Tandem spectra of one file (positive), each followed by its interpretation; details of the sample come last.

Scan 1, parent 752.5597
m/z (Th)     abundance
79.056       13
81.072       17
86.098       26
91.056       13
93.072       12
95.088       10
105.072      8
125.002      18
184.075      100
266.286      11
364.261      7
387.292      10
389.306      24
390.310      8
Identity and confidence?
Tentative composition C43H79NO7P+. Likely class: Glycerophospholipids. Confidence 0.81. tR 6.5 min.
Peak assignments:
105.072 C8H9+
266.286 C18H36N+
387.292 C25H39O3+
389.306 C25H41O3+

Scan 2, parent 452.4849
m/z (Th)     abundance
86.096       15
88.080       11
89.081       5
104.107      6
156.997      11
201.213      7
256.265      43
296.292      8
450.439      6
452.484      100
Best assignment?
Likely formula C30H61NO ([M+H]+, ion C30H62NO+). This scan alone may not settle the call. Confidence 0.76. tR 6.6 min.
Candidates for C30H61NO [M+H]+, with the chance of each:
N-octadecyldodecanamide, CCCCCCCCCCCCCCCCCCNC(=O)CCCCCCCCCCC, p=25%
N-tetradecylhexadecanamide, CCCCCCCCCCCCCCCC(=O)NCCCCCCCCCCCCCC, p=15%
N-dodecyloctadecanamide, CCCCCCCCCCCCCCCCCC(=O)NCCCCCCCCCCCC, p=7%
N-hexadecyltetradecanamide, CCCCCCCCCCCCCCCCNC(=O)CCCCCCCCCCCCC, p=7%
none of these, p=46%
Peak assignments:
86.096 C5H12N+
104.107 C5H14NO+
256.265 C16H34NO+
296.292 C19H38NO+
452.484 C30H62NO+ precursor

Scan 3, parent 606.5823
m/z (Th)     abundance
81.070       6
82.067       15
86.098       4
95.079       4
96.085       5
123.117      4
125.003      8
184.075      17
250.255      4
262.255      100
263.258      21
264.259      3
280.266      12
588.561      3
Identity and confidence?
Tentatively the lipid Cer 39:2;O2 (C39H75NO3, [M+H]+). Confidence 0.60. tR 6.7 min.
Peak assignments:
81.070 C6H9+
250.255 C17H32N+
262.255 C18H32N+
280.266 C18H34NO+

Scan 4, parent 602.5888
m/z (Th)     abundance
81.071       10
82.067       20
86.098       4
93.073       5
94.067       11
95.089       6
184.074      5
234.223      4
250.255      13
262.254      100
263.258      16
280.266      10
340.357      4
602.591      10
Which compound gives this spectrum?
Likely formula C40H77NO3 ([M+H-H2O]+, ion C40H76NO2+). Confidence 0.87. tR 6.9 min.
Peak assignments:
81.071 C6H9+
82.067 C5H8N+
234.223 C16H28N+
250.255 C17H32N+
262.254 C18H32N+
280.266 C18H34NO+
340.357 C22H46NO+
602.591 C40H76NO2+ precursor

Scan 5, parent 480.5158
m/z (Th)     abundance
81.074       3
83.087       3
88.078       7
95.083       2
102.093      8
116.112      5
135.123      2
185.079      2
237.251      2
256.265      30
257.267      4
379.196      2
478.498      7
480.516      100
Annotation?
Likely formula C32H65NO ([M+H]+, ion C32H66NO+). Confidence 0.74. tR 6.9 min.
Candidates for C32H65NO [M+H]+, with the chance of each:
N-hexadecylhexadecanamide, CCCCCCCCCCCCCCCCNC(=O)CCCCCCCCCCCCCCC, p=39%
none of these, p=61%
Peak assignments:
83.087 C6H11+
102.093 C5H12NO+
256.265 C16H34NO+
480.516 C32H66NO+ precursor

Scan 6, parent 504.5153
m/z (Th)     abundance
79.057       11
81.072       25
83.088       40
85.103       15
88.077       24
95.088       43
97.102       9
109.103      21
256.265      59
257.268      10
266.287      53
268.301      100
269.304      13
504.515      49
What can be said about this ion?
[M+H]+ of C34H65NO; a weak lead is N-[(9Z,12Z)-octadeca-9,12-dienyl]hexadecanamide, CCCCCC=CCC=CCCCCCCCCNC(=O)CCCCCCCCCCCCCCC or something close to it. This scan alone may not settle the call. Confidence 0.56. tR 6.9 min.
Candidates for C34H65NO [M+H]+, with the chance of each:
N-[(9Z,12Z)-octadeca-9,12-dienyl]hexadecanamide, CCCCCC=CCC=CCCCCCCCCNC(=O)CCCCCCCCCCCCCCC, p=56%
none of these, p=44%
Peak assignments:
85.103 C6H13+
88.077 C4H10NO+
97.102 C7H13+
256.265 C16H34NO+
266.287 C18H36N+
268.301 C18H38N+
504.515 C34H66NO+ precursor

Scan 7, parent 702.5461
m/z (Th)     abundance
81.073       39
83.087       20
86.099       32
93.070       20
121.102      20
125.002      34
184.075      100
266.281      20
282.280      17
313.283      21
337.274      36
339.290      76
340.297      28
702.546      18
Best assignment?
Tentative composition C39H77NO7P+. Likely class: Glycerophospholipids. Confidence 0.74. tR 6.9 min.
Peak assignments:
83.087 C6H11+
93.070 C7H9+
121.102 C9H13+
282.280 C18H36NO+
337.274 C21H37O3+
339.290 C21H39O3+
702.546 C39H77NO7P+ precursor

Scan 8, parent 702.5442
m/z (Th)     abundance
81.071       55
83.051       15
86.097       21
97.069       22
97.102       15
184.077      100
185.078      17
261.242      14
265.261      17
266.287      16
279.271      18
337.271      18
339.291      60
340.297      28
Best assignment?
Tentative composition C39H77NO7P+. Confidence 0.64. tR 7.0 min.
Peak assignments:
81.071 C6H9+
86.097 C5H12N+
97.102 C7H13+
261.242 C15H33O3+
266.287 C18H36N+
279.271 C19H35O+
337.271 C21H37O3+
339.291 C21H39O3+

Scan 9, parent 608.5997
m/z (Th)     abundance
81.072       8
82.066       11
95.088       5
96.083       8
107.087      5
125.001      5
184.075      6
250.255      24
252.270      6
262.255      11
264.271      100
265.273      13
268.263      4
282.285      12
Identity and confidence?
Tentatively the lipid Cer 39:1;O2 (C39H77NO3, [M+H]+). Confidence 0.59. tR 7.1 min.
Peak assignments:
82.066 C5H8N+
107.087 C8H11+
250.255 C17H32N+
252.270 C17H34N+
262.255 C18H32N+
264.271 C18H34N+

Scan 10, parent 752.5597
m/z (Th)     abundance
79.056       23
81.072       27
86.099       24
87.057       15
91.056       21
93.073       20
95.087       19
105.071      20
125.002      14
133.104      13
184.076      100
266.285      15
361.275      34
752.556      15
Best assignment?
The ion is C43H79NO7P+. This scan alone may not settle the call. Confidence 0.94. tR 7.1 min.
Peak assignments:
79.056 C6H7+
95.087 C7H11+
105.071 C8H9+
266.285 C18H36N+
361.275 C23H37O3+
752.556 C43H79NO7P+ precursor

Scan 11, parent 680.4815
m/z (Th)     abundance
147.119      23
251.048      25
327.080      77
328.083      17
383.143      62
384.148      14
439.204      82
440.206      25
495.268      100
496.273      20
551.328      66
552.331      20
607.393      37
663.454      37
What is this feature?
Tentative composition C42H67NO4P+. Confidence 0.71. tR 7.1 min.
Peak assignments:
383.143 C22H24O4P+
439.204 C26H32O4P+
495.268 C30H40O4P+
551.328 C34H48O4P+
607.393 C38H56O4P+
663.454 C42H64O4P+

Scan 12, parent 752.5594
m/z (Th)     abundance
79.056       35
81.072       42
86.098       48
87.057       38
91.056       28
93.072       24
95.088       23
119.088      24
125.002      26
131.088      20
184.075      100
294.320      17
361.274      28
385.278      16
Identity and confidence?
Tentative composition C43H79NO7P+. Confidence 0.82. tR 7.1 min.
Peak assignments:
79.056 C6H7+
361.274 C23H37O3+

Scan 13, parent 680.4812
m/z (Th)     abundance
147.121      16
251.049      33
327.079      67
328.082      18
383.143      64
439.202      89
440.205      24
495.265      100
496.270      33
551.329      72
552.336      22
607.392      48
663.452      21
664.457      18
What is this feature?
Likely Tris(2,4-di-tert-butylphenyl)phosphate, CC(C)(C)c1ccc(OP(=O)(Oc2ccc(C(C)(C)C)cc2C(C)(C)C)Oc2ccc(C(C)(C)C)cc2C(C)(C)C)c(C(C)(C)C)c1 (C42H63O4P, [M+NH4]+). Confidence 0.83. tR 7.1 min.
Candidates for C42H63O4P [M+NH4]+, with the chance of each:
Tris(2,4-di-tert-butylphenyl)phosphate, CC(C)(C)c1ccc(OP(=O)(Oc2ccc(C(C)(C)C)cc2C(C)(C)C)Oc2ccc(C(C)(C)C)cc2C(C)(C)C)c(C(C)(C)C)c1, p=83%
none of these, p=17%
Peak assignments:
383.143 C22H24O4P+
439.202 C26H32O4P+
495.265 C30H40O4P+
551.329 C34H48O4P+
607.392 C38H56O4P+
663.452 C42H64O4P+
664.457 C41H63NO4P+

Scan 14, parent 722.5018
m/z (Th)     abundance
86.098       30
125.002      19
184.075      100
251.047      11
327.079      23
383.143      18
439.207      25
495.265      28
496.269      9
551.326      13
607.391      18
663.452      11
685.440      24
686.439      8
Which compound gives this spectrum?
Likely the lipid PC 29:1;O2 (C37H72NO10P, [M+H]+). Confidence 0.85. tR 7.1 min.
Peak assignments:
439.207 C19H36O9P+

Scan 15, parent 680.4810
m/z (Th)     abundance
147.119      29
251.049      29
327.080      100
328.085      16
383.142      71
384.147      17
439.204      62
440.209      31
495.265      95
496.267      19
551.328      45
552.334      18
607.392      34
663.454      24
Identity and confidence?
Tentative composition C42H67NO4P+. Confidence 0.85. tR 7.1 min.
Peak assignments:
383.142 C22H24O4P+
439.204 C26H32O4P+
495.265 C30H40O4P+
551.328 C34H48O4P+
607.392 C38H56O4P+
663.454 C42H64O4P+

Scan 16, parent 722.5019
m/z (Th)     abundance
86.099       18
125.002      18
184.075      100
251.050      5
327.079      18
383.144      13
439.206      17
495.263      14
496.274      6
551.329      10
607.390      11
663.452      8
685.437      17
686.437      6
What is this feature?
Likely the lipid PC 29:1;O2 (C37H72NO10P, [M+H]+). Confidence 0.84. tR 7.1 min.
Peak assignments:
439.206 C19H36O9P+
551.329 C27H52O9P+

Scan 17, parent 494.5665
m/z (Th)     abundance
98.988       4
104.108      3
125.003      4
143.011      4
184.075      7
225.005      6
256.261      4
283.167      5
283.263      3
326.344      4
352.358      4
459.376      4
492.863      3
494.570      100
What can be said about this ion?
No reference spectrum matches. No confident formula. By mass alone: 104.108 C5H14NO+. Possible markers: 104.108 (choline). tR 7.2 min.

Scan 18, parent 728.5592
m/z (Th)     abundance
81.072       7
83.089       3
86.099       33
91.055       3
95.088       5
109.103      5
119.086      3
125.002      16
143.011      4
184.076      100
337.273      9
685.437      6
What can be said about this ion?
Tentative composition C41H79NO7P+. Confidence 0.88. tR 7.3 min.
Peak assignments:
81.072 C6H9+
143.011 C2H8O5P+
337.273 C21H37O3+

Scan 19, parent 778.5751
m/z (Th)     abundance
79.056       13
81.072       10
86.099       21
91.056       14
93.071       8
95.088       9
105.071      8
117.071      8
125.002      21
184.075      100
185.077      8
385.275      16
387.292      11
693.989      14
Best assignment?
Tentative composition C45H81NO7P+. Confidence 0.89. tR 7.3 min.
Peak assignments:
79.056 C6H7+
91.056 C7H7+
93.071 C7H9+
105.071 C8H9+
117.071 C9H9+
387.292 C25H39O3+

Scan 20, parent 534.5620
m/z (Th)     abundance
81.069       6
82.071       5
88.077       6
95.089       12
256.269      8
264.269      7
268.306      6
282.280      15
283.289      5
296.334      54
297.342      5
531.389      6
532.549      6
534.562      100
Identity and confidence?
Likely formula C36H71NO ([M+H]+, ion C36H72NO+). This scan alone may not settle the call. Confidence 0.83. tR 7.4 min.
Candidates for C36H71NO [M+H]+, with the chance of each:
CCCCCCCCC=CCCCCCCCCCCNC(=O)CCCCCCCCCCCCCCC (in silico), p=13%
none of these, p=87%
Peak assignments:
81.069 C6H9+
88.077 C4H10NO+
264.269 C18H34N+
282.280 C18H36NO+
296.334 C20H42N+
534.562 C36H72NO+ precursor

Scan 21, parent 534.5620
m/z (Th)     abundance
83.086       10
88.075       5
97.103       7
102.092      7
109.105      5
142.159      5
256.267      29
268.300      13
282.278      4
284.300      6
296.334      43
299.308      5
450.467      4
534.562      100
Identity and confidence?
Tentative composition C36H72NO+. Confidence 0.55. tR 7.5 min.
Candidates, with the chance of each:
N-[(Z)-octadec-9-enyl]octadecanamide, CCCCCCCCC=CCCCCCCCCNC(=O)CCCCCCCCCCCCCCCCC as [M+H]+, p=14%
12-hydroxy-N-octadecyloctadecanamide, CCCCCCCCCCCCCCCCCCNC(=O)CCCCCCCCCCC(O)CCCCCC as [M+H-H2O]+, p=8%
N-icos-1-enylhexadecanamide, CCCCCCCCCCCCCCCCCCC=CNC(=O)CCCCCCCCCCCCCCC as [M+H]+, p=5%
N-octadecyloctadec-9-enamide, CCCCCCCCC=CCCCCCCCC(=O)NCCCCCCCCCCCCCCCCCC as [M+H]+, p=4%
none of these, p=69%
Peak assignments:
83.086 C6H11+
88.075 C4H10NO+
102.092 C5H12NO+
142.159 C9H20N+
268.300 C18H38N+
282.278 C18H36NO+
296.334 C20H42N+
450.467 C30H60NO+
534.562 C36H72NO+ precursor

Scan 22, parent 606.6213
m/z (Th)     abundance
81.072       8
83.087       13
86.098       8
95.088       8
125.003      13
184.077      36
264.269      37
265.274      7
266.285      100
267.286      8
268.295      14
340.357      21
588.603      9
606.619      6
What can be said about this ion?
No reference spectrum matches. Formula candidates: C40H80NO2+ 0.58. If C40H80NO2+: fragments: 588.603 C40H78NO+, 340.357 C22H46NO+, 266.285 C18H36N+, 264.269 C18H34N+, 86.098 C5H12N+, 83.087 C6H11+, 81.072 C6H9+. tR 7.5 min.

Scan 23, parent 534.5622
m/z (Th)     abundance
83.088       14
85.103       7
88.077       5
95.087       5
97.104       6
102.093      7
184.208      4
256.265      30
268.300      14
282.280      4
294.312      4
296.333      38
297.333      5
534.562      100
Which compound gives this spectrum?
Tentative composition C36H72NO+. Confidence 0.53. tR 7.5 min.
Candidates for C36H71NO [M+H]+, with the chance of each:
N-octadecyloctadec-9-enamide, CCCCCCCCC=CCCCCCCCC(=O)NCCCCCCCCCCCCCCCCCC, p=5%
N-[(Z)-octadec-9-enyl]octadecanamide, CCCCCCCCC=CCCCCCCCCNC(=O)CCCCCCCCCCCCCCCCC, p=5%
none of these, p=90%
Peak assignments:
88.077 C4H10NO+
95.087 C7H11+
102.093 C5H12NO+
184.208 C12H26N+
256.265 C16H34NO+
268.300 C18H38N+
282.280 C18H36NO+
296.333 C20H42N+
534.562 C36H72NO+ precursor

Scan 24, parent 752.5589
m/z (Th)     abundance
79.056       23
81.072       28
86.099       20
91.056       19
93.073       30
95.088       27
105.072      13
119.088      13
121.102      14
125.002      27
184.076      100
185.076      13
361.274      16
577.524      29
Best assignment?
Tentative composition C43H79NO7P+. Likely class: Glycerophospholipids. Confidence 0.74. tR 7.6 min.
Peak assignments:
79.056 C6H7+
81.072 C6H9+
91.056 C7H7+
121.102 C9H13+
361.274 C23H37O3+
577.524 C37H69O4+

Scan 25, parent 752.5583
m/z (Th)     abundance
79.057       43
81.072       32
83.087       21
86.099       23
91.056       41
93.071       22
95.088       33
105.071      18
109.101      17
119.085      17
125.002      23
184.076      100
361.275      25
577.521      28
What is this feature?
Tentative composition C43H79NO7P+. Confidence 0.61. tR 7.7 min.
Peak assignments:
83.087 C6H11+
93.071 C7H9+
105.071 C8H9+
109.101 C8H13+
119.085 C9H11+
361.275 C23H37O3+
577.521 C37H69O4+

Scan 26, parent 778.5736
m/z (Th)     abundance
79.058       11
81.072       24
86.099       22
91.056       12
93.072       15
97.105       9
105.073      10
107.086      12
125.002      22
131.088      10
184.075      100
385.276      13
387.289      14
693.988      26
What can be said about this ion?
Likely formula C45H80NO7P ([M+H]+, ion C45H81NO7P+). Confidence 0.79. tR 7.7 min.
Peak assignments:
81.072 C6H9+
91.056 C7H7+
107.086 C8H11+
387.289 C25H39O3+

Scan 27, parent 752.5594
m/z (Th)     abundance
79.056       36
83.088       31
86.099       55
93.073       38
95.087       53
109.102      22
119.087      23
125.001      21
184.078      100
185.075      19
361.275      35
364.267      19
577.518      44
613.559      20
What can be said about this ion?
Tentative composition C43H79NO7P+. Confidence 0.58. tR 7.7 min.
Peak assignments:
79.056 C6H7+
95.087 C7H11+
109.102 C8H13+
119.087 C9H11+
361.275 C23H37O3+
577.518 C37H69O4+
613.559 C41H73O3+

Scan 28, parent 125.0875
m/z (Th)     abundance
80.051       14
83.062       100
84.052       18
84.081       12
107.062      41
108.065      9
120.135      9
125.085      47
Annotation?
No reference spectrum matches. No confident formula. tR 7.8 min.

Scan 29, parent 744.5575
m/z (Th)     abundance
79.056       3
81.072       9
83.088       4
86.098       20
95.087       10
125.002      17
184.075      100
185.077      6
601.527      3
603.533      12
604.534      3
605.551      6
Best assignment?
Tentative composition C41H79NO8P+. This scan alone may not settle the call. Confidence 0.89. tR 7.8 min.
Peak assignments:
81.072 C6H9+
86.098 C5H12N+
95.087 C7H11+
603.533 C39H71O4+
605.551 C39H73O4+

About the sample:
Species: Mus musculus
Acquired on: maXis
Material: heart tissue
Health: uninfected control
Title: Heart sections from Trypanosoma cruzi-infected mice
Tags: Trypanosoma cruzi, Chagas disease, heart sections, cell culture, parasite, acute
